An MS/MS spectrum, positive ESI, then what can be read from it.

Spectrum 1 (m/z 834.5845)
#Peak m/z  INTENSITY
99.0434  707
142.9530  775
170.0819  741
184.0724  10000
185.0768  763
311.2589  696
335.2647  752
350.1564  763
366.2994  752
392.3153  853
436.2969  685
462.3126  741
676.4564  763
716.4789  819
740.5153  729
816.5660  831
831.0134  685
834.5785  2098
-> Tentative composition C44H85NO11P+. Confidence 0.59. Elutes at 482 s.
Peak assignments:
99.0434 C5H7O2+
142.9530 C4O4P+
170.0819 C8H12NO3+
311.2589 C19H35O3+
350.1564 C11H29NO9P+
366.2994 C22H40NO3+
392.3153 C24H42NO3+
436.2969 C25H43NO3P+
676.4564 C35H67NO9P+
834.5785 C44H85NO11P+ (precursor)

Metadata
Organism listed for the study: Homo sapiens
Instrument: maXis
Material: fermented food
Food sample: FF10
Title: CF Sputum vs. Food
